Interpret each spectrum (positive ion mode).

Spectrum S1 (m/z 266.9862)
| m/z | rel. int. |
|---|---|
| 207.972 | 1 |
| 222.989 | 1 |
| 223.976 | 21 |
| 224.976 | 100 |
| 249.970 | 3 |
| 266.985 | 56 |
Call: Likely inorganic or metal-containing ion. Retention 4835 s.

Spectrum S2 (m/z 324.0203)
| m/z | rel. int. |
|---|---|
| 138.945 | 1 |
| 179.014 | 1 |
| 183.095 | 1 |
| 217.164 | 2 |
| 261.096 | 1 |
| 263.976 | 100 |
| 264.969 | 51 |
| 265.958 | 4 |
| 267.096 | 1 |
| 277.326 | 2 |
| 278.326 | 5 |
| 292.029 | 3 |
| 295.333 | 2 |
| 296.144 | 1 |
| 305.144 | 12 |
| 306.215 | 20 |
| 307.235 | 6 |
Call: Tentative formulas, best first: C9H10NO12+, score 0.47. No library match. Retention 4755 s.

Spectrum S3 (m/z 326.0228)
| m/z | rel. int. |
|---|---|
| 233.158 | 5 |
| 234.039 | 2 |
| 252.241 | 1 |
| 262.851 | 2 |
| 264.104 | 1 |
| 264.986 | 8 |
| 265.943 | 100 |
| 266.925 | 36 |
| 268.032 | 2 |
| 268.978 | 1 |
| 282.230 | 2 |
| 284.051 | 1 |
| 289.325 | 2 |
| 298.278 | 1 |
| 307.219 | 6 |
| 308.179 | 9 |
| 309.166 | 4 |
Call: Likely inorganic or metal-containing ion. A better scan would help confirm this. Retention 4838 s.

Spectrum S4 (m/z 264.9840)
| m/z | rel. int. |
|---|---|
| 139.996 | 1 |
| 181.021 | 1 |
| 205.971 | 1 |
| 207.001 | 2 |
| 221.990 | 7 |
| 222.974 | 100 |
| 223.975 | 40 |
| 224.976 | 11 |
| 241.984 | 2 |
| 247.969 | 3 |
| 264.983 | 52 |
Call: Likely inorganic or metal-containing ion. Retention 4727 s.

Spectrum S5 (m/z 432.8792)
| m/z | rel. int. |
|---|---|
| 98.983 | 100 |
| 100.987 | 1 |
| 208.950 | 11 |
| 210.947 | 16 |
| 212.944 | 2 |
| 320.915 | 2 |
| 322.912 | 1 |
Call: Likely inorganic or metal-containing ion. Retention 4748 s.

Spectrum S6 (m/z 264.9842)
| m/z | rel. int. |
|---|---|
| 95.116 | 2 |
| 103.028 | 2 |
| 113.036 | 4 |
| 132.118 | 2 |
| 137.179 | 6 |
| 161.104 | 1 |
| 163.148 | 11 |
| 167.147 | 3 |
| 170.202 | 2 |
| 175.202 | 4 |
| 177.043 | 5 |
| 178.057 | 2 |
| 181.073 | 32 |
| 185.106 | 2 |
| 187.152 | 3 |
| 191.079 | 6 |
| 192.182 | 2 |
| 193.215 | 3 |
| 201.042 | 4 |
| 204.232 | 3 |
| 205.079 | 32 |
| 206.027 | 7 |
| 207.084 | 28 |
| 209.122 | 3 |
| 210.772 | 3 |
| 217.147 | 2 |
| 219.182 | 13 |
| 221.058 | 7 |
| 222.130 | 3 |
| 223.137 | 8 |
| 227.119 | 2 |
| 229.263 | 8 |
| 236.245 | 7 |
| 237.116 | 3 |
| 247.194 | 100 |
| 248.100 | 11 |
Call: Likely inorganic or metal-containing ion. A better scan would help confirm this. Retention 4796 s.

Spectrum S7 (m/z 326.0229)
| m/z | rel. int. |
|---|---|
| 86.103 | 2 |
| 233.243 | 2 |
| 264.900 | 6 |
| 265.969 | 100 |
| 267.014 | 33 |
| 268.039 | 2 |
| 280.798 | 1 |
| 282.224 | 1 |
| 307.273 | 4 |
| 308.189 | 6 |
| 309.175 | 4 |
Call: Likely inorganic or metal-containing ion. A better scan would help confirm this. Retention 4708 s.

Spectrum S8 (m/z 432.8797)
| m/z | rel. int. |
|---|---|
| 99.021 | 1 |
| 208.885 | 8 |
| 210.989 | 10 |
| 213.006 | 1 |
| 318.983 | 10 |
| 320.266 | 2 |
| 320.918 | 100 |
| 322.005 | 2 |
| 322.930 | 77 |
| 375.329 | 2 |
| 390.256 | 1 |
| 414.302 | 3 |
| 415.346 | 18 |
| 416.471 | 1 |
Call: Likely inorganic or metal-containing ion. A better scan would help confirm this. Retention 4817 s.

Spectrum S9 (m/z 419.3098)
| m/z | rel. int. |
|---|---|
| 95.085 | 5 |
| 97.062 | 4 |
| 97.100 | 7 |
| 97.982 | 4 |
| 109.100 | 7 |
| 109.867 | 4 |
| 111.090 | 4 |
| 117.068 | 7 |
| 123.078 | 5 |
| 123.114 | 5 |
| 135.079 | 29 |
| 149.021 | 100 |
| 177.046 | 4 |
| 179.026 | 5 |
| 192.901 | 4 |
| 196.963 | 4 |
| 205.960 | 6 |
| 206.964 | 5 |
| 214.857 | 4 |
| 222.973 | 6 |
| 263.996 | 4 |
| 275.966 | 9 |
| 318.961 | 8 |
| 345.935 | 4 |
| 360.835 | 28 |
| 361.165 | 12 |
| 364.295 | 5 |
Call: Small ions: 97.100 C7H13+, 95.085 C7H11+. No formula scored well. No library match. Retention 4744 s.

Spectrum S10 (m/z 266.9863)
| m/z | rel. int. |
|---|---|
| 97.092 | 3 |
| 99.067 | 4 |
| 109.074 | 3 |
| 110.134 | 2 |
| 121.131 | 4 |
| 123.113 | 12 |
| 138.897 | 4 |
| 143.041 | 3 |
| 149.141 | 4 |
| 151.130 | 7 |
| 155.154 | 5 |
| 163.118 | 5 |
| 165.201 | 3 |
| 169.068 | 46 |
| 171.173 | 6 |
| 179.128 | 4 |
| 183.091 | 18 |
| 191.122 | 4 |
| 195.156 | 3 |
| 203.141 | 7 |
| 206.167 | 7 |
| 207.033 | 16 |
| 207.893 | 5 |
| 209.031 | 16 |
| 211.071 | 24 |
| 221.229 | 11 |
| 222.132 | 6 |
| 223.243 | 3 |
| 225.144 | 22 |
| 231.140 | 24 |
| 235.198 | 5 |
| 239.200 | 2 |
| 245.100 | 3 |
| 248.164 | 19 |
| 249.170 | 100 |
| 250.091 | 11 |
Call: Likely inorganic or metal-containing ion. A better scan would help confirm this. Retention 4707 s.

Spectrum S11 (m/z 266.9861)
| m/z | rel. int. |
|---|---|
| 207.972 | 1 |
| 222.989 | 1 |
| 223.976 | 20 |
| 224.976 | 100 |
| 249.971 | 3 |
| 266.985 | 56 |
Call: Likely inorganic or metal-containing ion. Retention 4775 s.

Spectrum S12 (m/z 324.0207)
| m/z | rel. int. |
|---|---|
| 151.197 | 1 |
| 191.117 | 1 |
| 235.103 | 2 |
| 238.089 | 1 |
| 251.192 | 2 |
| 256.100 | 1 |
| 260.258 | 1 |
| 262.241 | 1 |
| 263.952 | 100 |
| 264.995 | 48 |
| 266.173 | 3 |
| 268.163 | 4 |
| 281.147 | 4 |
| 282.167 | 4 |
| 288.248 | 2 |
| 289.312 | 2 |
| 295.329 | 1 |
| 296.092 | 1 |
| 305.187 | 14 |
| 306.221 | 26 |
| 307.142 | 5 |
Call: Tentative formulas, best first: C13H11ClN3O3S+, score 0.12. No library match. Retention 4823 s.

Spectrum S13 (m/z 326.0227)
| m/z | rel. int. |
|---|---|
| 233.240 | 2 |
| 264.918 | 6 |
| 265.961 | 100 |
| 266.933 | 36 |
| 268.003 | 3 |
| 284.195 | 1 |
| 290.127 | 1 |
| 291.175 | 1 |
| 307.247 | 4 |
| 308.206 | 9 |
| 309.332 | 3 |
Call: Likely inorganic or metal-containing ion. A better scan would help confirm this. Retention 4777 s.

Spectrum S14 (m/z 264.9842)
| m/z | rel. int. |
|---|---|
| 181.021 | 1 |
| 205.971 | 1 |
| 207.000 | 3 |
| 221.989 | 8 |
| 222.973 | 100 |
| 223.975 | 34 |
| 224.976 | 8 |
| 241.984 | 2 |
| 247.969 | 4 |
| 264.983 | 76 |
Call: Likely inorganic or metal-containing ion. Retention 4667 s.

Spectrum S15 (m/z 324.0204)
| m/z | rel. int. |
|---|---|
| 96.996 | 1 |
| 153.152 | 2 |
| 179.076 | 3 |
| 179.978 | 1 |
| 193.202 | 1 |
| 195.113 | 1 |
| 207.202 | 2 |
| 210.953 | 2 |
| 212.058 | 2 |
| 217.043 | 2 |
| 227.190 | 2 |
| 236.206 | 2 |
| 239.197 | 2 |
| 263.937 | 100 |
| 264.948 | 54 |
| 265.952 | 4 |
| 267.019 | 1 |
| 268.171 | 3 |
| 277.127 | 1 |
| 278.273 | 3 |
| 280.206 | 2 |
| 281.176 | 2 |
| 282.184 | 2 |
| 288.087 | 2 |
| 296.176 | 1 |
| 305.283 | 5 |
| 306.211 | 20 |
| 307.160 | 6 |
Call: Likely inorganic or metal-containing ion. A better scan would help confirm this. Retention 4694 s.

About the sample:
Species: Homo sapiens
Mass spectrometer: LTQ Orbitrap Velos
Time: 7 h
Strain: Calu-3
Treatment: pandemic H1N1 influenza virus (Cal04)
Material: cultured lung cells, lipid extract
Extract: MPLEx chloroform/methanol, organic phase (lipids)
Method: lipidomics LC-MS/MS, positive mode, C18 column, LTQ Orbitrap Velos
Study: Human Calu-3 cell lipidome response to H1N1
